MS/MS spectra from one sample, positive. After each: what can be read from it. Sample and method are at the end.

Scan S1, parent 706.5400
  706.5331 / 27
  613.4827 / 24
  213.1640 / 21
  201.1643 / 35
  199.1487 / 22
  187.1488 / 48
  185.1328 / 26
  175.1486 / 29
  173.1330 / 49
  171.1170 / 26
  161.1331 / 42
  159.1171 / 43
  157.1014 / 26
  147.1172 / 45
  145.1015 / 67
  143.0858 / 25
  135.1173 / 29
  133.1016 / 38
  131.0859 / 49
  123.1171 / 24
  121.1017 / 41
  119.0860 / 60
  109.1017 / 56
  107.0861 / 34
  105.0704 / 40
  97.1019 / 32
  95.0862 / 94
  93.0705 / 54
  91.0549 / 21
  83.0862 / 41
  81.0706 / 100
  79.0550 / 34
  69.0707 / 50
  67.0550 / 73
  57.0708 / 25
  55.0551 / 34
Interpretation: Low-mass fragments fit 173.1330 C13H17+, 171.1170 C13H15+, 161.1331 C12H17+, 159.1171 C12H15+, 157.1014 C12H13+, 147.1172 C11H15+, 145.1015 C11H13+, 143.0858 C11H11+, 131.0859 C10H11+, 123.1171 C9H15+, 119.0860 C9H11+, 109.1017 C8H13+, 107.0861 C8H11+, 105.0704 C8H9+, 97.1019 C7H13+, 95.0862 C7H11+, 93.0705 C7H9+, 91.0549 C7H7+, 83.0862 C6H11+, 81.0706 C6H9+, 79.0550 C6H7+, 69.0707 C5H9+, 67.0550 C5H7+, 57.0708 C4H9+, 55.0551 C4H7+. RT = 6.8 min

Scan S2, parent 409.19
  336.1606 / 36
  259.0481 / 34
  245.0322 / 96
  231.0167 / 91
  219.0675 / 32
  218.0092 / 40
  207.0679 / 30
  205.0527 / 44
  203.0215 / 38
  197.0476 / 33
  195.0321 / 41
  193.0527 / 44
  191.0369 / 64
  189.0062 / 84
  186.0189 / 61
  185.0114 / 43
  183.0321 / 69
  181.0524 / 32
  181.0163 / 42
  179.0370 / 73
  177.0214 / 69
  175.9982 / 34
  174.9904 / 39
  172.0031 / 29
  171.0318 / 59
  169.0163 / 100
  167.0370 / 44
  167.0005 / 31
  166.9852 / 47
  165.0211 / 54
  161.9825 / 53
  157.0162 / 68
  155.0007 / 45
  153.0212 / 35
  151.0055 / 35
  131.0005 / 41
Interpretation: Likely metal adduct ion. Estimated probability 0.61. RT = 6.8 min

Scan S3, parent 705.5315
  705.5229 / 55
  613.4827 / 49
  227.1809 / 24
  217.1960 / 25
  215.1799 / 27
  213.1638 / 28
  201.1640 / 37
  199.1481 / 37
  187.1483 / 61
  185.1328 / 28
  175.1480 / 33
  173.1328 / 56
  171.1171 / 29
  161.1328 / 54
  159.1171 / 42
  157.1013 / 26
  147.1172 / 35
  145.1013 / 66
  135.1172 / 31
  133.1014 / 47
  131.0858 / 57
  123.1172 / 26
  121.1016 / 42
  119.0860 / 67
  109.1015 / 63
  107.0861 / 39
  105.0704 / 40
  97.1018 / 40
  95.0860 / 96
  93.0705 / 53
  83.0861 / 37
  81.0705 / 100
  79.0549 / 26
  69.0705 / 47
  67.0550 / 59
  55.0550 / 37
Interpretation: Low-mass fragments fit 173.1328 C13H17+, 171.1171 C13H15+, 161.1328 C12H17+, 159.1171 C12H15+, 157.1013 C12H13+, 147.1172 C11H15+, 145.1013 C11H13+, 131.0858 C10H11+, 123.1172 C9H15+, 119.0860 C9H11+, 109.1015 C8H13+, 107.0861 C8H11+, 105.0704 C8H9+, 97.1018 C7H13+, 95.0860 C7H11+, 93.0705 C7H9+, 83.0861 C6H11+, 81.0705 C6H9+, 79.0549 C6H7+, 69.0705 C5H9+, 67.0550 C5H7+, 55.0550 C4H7+. RT = 6.8 min

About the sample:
Organism: Euphorbiaceae
Instrument: Q-Exactive Plus
Preparation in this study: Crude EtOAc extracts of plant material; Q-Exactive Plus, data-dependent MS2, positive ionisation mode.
Extract: ethyl acetate
Setting: New Caledonia
Method: Q-Exactive Plus, ddMS2, positive mode
Material: plant crude extract
Dataset: New Caledonian Euphorbiaceae part1
Repository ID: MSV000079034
